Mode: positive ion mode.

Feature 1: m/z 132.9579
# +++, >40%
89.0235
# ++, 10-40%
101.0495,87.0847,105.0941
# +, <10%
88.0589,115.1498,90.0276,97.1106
Reads as inorganic or metal-containing ion. This scan alone may not settle the call. It comes off at 7.8 min.

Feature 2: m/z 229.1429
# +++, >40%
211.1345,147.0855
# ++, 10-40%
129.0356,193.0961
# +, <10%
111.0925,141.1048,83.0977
Ion formula probably C12H21O4+. This scan alone may not settle the call. It comes off at 7.9 min.
Peaks: m/z 211.1345 C12H19O3+ loss of H2O

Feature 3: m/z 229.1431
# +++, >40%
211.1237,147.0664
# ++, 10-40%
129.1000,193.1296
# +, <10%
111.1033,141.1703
Ion formula C12H21O4+; adduct and structure open. This scan alone may not settle the call. Much of the strong signal is not assigned to this ion. It comes off at 7.8 min.

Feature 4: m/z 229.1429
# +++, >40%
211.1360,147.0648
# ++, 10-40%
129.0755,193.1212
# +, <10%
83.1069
C12H21O4+; most likely C12H20O4 as [M+H]+. No structure assigned. It comes off at 7.8 min.

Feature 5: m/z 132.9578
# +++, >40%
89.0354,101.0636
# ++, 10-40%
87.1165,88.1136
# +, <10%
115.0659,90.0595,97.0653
Reads as inorganic or metal-containing ion. This scan alone may not settle the call. It comes off at 7.9 min.

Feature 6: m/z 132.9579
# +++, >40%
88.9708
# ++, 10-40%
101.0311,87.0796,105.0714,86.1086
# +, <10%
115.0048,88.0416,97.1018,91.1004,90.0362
Reads as inorganic or metal-containing ion. This scan alone may not settle the call. It comes off at 7.8 min.

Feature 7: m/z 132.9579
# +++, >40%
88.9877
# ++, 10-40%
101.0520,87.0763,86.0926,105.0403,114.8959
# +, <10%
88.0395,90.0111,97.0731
Reads as inorganic or metal-containing ion. This scan alone may not settle the call. It comes off at 7.8 min.

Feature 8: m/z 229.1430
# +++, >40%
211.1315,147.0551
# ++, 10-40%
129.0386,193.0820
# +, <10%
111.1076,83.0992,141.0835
Ion formula probably C12H21O4+. This scan alone may not settle the call. It comes off at 7.8 min.
Peaks: m/z 211.1315 C12H19O3+ loss of H2O

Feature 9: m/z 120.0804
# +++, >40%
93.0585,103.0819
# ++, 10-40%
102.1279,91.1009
Ion formula probably C8H10N+. This scan alone may not settle the call. It comes off at 7.9 min.

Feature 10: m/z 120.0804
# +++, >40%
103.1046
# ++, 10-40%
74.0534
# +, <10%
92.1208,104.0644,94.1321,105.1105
Ion formula probably C8H10N+. This scan alone may not settle the call. Much of the strong signal is not assigned to this ion. It comes off at 7.9 min.

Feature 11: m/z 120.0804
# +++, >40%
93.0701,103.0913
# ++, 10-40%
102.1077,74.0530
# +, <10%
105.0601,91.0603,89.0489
Ion formula probably C8H10N+. Much of the strong signal is not assigned to this ion. It comes off at 7.9 min.

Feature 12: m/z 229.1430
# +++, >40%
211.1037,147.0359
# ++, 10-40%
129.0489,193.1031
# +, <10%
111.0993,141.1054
Ion formula probably C12H21O4+. This scan alone may not settle the call. Much of the strong signal is not assigned to this ion. It comes off at 7.9 min.

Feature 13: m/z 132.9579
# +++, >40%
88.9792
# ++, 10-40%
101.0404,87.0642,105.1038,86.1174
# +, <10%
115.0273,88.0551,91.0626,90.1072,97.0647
Reads as inorganic or metal-containing ion. This scan alone may not settle the call. It comes off at 7.8 min.

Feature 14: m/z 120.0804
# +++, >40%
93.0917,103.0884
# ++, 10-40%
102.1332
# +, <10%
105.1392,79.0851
Ion formula probably C8H10N+. This scan alone may not settle the call. Much of the strong signal is not assigned to this ion. It comes off at 7.9 min.

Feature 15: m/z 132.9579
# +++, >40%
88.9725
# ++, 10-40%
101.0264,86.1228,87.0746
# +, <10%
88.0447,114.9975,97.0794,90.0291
Reads as inorganic or metal-containing ion. This scan alone may not settle the call. It comes off at 7.7 min.

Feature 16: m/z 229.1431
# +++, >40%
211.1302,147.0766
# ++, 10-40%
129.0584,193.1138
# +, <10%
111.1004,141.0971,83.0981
C12H21O4+; most likely C12H20O4 as [M+H]+. No structure assigned. It comes off at 7.9 min.

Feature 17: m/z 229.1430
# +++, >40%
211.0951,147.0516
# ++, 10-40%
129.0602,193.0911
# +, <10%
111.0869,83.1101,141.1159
Ion formula probably C12H21O4+. This scan alone may not settle the call. Much of the strong signal is not assigned to this ion. It comes off at 7.8 min.

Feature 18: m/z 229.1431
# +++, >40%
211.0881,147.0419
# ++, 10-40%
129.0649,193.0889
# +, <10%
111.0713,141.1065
Ion formula probably C12H21O4+. This scan alone may not settle the call. Much of the strong signal is not assigned to this ion. It comes off at 7.8 min.

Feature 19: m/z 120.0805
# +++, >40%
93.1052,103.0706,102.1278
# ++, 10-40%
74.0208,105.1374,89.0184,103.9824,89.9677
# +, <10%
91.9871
Ion formula probably C8H10N+. This scan alone may not settle the call. Much of the strong signal is not assigned to this ion. It comes off at 7.8 min.

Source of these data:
Sample origin: Homo sapiens
MS platform: LTQ Orbitrap Velos (Thermo Scientific)
This injection: material: maternal plasma
Study: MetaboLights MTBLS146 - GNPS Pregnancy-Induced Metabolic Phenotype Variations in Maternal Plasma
